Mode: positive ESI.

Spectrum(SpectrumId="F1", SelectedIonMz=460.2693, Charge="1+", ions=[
    (119.0859, 100, "C9H11+"),
    (135.0809, 31, "C9H11O+"),
    (184.8892, 15),
    (90.9768, 12),
    (120.0895, 10),
    (388.1383, 7),
    (128.9018, 7),
    (391.7206, 7),
    (362.9886, 7),
    (69.0342, 6, "C4H5O+"),
    (55.0450, 5)
])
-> Ion formula probably C26H38NO6+. A better scan would help confirm this. Retention 414 s.

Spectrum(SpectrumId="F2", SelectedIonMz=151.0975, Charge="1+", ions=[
    (151.0981, 100, "C7H11N4+ precursor"),
    (111.0793, 94),
    (110.0716, 76, "C5H8N3+ (loss of C2H3N)"),
    (88.0044, 51),
    (89.0597, 31),
    (109.0763, 29, "C6H9N2+ (loss of CH2N2)"),
    (128.0196, 26),
    (111.0918, 25, "C6H11N2+ (loss of CN2)"),
    (112.0872, 24, "C5H10N3+ (loss of C2HN)"),
    (124.0872, 22, "C6H10N3+ (loss of HCN)"),
    (68.0499, 20, "C4H6N+ (loss of C3H5N3)"),
    (97.0762, 18, "C5H9N2+ (loss of C2H2N2)"),
    (82.9451, 18),
    (138.9805, 17),
    (110.0602, 15),
    (97.0097, 15),
    (115.9645, 13),
    (69.0452, 12, "C3H5N2+ (loss of C4H6N2)"),
    (78.9992, 12),
    (117.8511, 11),
    (67.9262, 11),
    (84.8789, 11),
    (70.0654, 11, "C4H8N+ (loss of C3H3N3)"),
    (113.0036, 11),
    (62.9167, 9)
])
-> Ion formula probably C7H11N4+. A better scan would help confirm this. Retention 414 s.

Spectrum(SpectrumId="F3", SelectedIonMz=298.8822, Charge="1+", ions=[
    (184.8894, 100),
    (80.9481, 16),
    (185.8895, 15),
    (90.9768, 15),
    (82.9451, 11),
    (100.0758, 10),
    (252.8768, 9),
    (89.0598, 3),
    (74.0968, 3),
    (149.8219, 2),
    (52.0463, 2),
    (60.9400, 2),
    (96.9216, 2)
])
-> Reads as inorganic or metal-containing ion. Retention 416 s.

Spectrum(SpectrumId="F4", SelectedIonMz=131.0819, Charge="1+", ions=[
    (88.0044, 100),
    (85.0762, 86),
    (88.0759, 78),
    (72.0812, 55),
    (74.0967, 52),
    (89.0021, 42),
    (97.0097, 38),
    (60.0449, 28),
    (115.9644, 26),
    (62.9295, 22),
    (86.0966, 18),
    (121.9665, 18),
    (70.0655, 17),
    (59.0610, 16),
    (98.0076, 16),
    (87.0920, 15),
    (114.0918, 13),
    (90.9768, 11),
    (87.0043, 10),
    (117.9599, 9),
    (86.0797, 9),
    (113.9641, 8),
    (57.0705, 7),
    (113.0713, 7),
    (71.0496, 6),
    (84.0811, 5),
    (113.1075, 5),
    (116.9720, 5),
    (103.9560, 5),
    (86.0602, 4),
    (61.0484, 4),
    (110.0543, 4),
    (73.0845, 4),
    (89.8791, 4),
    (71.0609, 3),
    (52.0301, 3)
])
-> Ion C5H11N2O2+, likely [M+H]+ of C5H10N2O2; structure open. Retention 429 s.

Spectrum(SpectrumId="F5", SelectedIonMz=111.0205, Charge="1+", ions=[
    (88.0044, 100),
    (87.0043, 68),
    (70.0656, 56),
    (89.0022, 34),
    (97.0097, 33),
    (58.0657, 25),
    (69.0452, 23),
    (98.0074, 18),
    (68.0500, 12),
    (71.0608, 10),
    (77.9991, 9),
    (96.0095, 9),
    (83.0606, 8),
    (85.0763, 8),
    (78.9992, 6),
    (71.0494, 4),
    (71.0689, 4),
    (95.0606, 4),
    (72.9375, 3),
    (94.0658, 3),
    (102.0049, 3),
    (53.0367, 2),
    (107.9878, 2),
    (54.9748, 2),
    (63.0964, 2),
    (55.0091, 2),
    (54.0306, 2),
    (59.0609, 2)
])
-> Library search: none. No formula scored well. Retention 412 s.

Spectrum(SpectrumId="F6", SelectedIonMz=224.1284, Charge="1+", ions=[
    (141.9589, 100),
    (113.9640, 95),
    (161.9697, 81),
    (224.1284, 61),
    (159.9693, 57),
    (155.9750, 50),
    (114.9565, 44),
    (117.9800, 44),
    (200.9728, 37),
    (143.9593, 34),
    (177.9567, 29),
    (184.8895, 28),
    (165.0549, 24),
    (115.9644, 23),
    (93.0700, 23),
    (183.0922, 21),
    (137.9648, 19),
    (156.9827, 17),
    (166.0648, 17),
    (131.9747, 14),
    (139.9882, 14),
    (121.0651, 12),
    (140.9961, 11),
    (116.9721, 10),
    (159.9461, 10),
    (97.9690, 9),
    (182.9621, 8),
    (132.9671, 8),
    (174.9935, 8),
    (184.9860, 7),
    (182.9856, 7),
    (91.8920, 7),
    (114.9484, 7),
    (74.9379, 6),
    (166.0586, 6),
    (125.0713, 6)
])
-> Ion formula C12H18NO3+; adduct and structure open. A better scan would help confirm this. Much of the strong signal is not assigned to this ion. Retention 421 s.

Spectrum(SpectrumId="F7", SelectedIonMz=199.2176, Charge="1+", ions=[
    (128.1437, 100, "C8H18N+ (loss of C4H9N)"),
    (114.1154, 33),
    (86.0966, 19, "C5H12N+"),
    (161.0827, 15),
    (129.1471, 10),
    (116.1072, 9),
    (131.9746, 7),
    (114.0916, 7),
    (80.9482, 6),
    (173.0793, 5),
    (115.9798, 4),
    (72.0812, 3),
    (100.1121, 3),
    (179.0931, 3),
    (120.0558, 3),
    (115.1188, 3),
    (115.0995, 2),
    (116.9748, 2),
    (139.9572, 2),
    (117.1319, 2),
    (102.9847, 2),
    (172.9737, 2)
])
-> Ion formula probably C12H27N2+. Retention 425 s.

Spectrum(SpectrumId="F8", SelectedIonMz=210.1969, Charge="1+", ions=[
    (139.1234, 100, "C8H15N2+ (loss of C4H9N)"),
    (168.0770, 75),
    (167.1546, 41, "C10H19N2+ (loss of C2H5N)"),
    (90.9768, 33),
    (150.0667, 22),
    (100.1122, 17, "C6H14N+"),
    (72.0812, 15, "C4H10N+"),
    (141.1392, 13, "C8H17N2+ (loss of C4H7N)"),
    (170.1908, 11, "C11H24N+ (loss of CN2)"),
    (98.0966, 9, "C6H12N+"),
    (126.1280, 8, "C8H16N+ (loss of C4H8N2)"),
    (169.0804, 8),
    (192.1024, 6),
    (97.0763, 6, "C5H9N2+"),
    (96.0808, 6, "C6H10N+"),
    (125.1076, 6, "C7H13N2+ (loss of C5H11N)"),
    (111.0919, 6, "C6H11N2+ (loss of C6H13N)"),
    (64.0162, 5),
    (151.0392, 5),
    (133.1016, 5),
    (147.1171, 5),
    (210.1962, 4, "C12H24N3+ precursor"),
    (82.9452, 4),
    (70.0657, 4, "C4H8N+"),
    (81.0701, 4, "C6H9+"),
    (83.0857, 4, "C6H11+"),
    (140.1266, 4),
    (128.1680, 4),
    (95.0029, 4),
    (167.1104, 4),
    (99.0817, 3),
    (95.0856, 3),
    (107.1123, 3),
    (55.0129, 3),
    (59.0045, 3)
])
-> Ion formula probably C12H24N3+. Retention 405 s.

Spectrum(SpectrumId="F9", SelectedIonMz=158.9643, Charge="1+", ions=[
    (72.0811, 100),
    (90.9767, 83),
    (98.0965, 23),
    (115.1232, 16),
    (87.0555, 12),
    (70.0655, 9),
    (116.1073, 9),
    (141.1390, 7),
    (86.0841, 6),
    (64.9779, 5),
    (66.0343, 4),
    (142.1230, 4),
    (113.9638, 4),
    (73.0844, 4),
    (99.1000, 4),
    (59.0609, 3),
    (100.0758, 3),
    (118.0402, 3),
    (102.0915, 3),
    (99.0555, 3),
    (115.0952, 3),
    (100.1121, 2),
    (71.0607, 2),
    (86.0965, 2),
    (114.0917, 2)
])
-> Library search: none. No formula scored well. Retention 427 s.

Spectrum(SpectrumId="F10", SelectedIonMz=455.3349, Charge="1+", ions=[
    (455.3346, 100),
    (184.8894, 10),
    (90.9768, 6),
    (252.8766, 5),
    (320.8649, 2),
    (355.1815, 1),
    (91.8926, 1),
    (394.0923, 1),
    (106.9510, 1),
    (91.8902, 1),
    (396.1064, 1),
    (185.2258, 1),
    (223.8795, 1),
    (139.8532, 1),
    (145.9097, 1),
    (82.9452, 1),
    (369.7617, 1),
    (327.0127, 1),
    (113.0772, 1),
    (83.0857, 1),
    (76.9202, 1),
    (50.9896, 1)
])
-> Ion formula C24H48NaO6+; adduct and structure open. Another ion of the same compound would help confirm this. Retention 411 s.

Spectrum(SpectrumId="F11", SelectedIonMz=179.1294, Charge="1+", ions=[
    (137.0826, 100, "C6H9N4+ (loss of C3H6)"),
    (95.0605, 22, "C5H7N2+ (loss of C4H8N2)"),
    (139.0983, 20, "C6H11N4+ (loss of C3H4)"),
    (111.9686, 18),
    (179.1297, 17, "C9H15N4+ precursor"),
    (116.9722, 13),
    (136.0875, 13, "C7H10N3+ (loss of C2H5N)"),
    (138.1028, 12, "C7H12N3+ (loss of C2H3N)"),
    (161.0827, 9),
    (139.9883, 9),
    (97.0761, 9, "C5H9N2+ (loss of C4H6N2)"),
    (122.0716, 8, "C6H8N3+ (loss of C3H7N)"),
    (111.0919, 8, "C6H11N2+ (loss of C3H4N2)"),
    (68.0499, 7, "C4H6N+"),
    (112.0871, 6, "C5H10N3+ (loss of C4H5N)"),
    (138.0860, 6),
    (120.0561, 6, "C6H6N3+ (loss of C3H9N)"),
    (113.9640, 6),
    (110.0715, 6, "C5H8N3+ (loss of C4H7N)"),
    (129.9793, 5),
    (138.0668, 5),
    (97.0398, 4),
    (121.0764, 4, "C7H9N2+ (loss of C2H6N2)"),
    (109.0765, 4),
    (96.0558, 4),
    (98.0715, 4),
    (137.1078, 4),
    (123.0919, 4),
    (139.0746, 3),
    (162.1029, 3),
    (153.1136, 3),
    (119.0607, 3),
    (59.0609, 3),
    (111.0556, 3),
    (139.9635, 3),
    (134.0718, 3)
])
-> Ion C9H15N4+, likely [M+H]+ of C9H14N4; structure open. Retention 432 s.

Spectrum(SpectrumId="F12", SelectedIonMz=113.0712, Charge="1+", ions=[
    (113.0712, 100, "C5H9N2O+ precursor"),
    (70.0655, 76, "C4H8N+ (loss of HNCO)"),
    (96.0809, 62),
    (72.0811, 47),
    (69.0451, 42, "C3H5N2+ (loss of C2H4O)"),
    (83.0606, 22, "C4H7N2+ (loss of CH2O)"),
    (71.0607, 22, "C3H7N2+ (loss of C2H2O)"),
    (95.0605, 21, "C5H7N2+ (loss of H2O)"),
    (58.0656, 17, "C3H8N+ (loss of C2HNO)"),
    (85.0762, 16, "C4H9N2+ (loss of CO)"),
    (97.0761, 13),
    (86.0602, 11, "C4H8NO+ (loss of HCN)"),
    (56.0500, 8, "C3H6N+ (loss of C2H3NO)"),
    (73.0764, 6),
    (54.0344, 5, "C3H4N+ (loss of C2H5NO)"),
    (68.0499, 5, "C4H6N+ (loss of CH3NO)"),
    (79.0545, 4),
    (71.0688, 4),
    (81.0575, 3),
    (55.0548, 3),
    (59.0609, 3),
    (74.0968, 3),
    (97.0842, 2),
    (89.0020, 2),
    (98.0073, 2),
    (86.0965, 2),
    (84.0810, 2),
    (90.0008, 2),
    (82.0652, 2)
])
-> Ion C5H9N2O+, likely [M+H]+ of C5H8N2O; structure open. Retention 430 s.

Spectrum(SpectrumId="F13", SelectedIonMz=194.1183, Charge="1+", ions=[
    (194.1182, 100, "C11H16NO2+ precursor"),
    (135.1171, 76, "C10H15+ (loss of CHNO2)"),
    (135.0444, 52, "C8H7O2+ (loss of C3H9N)"),
    (89.0599, 34),
    (58.0656, 18, "C3H8N+"),
    (60.0449, 14, "C2H6NO+"),
    (153.1138, 11),
    (136.0875, 11),
    (151.0981, 10),
    (136.1205, 10),
    (110.0715, 10),
    (93.0700, 9, "C7H9+"),
    (133.0862, 9),
    (111.0920, 8),
    (112.0872, 7),
    (113.0824, 7),
    (123.0668, 6),
    (154.1091, 6),
    (107.0857, 6, "C8H11+ (loss of C3H5NO2)"),
    (172.9777, 5),
    (70.0656, 5, "C4H8N+"),
    (131.9510, 5),
    (59.0609, 5),
    (149.9618, 5),
    (152.1436, 5),
    (124.0873, 5),
    (150.0666, 4),
    (85.0763, 4),
    (126.9724, 4),
    (83.0607, 4),
    (109.0762, 4),
    (152.1188, 4),
    (107.0706, 3),
    (123.0558, 3),
    (72.0811, 3, "C4H10N+"),
    (136.0479, 3)
])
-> Ion formula probably C11H16NO2+. A better scan would help confirm this. Retention 426 s.
Ranked candidates: (3-carboxyphenyl)methyl-trimethylazanium, C[N+](C)(C)Cc1cccc(C(=O)O)c1 as [M]+, p=24%; (4-carboxyphenyl)methyl-trimethylazanium, C[N+](C)(C)Cc1ccc(C(=O)O)cc1 as [M]+, p=13%; 1,3-Benzodioxolylbutanamine, CCC(N)Cc1ccc2c(c1)OCO2 as [M+H]+, p=5%; something else, p=58%

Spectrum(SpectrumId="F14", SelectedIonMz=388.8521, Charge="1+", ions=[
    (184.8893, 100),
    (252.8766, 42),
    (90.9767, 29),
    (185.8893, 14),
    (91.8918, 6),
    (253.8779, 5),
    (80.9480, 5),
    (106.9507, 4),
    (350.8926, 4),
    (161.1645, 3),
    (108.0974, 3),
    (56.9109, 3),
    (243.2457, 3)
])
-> Reads as inorganic or metal-containing ion. Retention 413 s.

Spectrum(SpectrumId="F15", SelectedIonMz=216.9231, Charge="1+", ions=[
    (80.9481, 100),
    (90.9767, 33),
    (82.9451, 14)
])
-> Reads as salt cluster ion (C2O2ClF3Na3+). Retention 406 s.

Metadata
Source: Homo sapiens
MS platform: Q Exactive
Material: serum
Study: U19 T1000 Serum Untargeted Metabolomics
Tags: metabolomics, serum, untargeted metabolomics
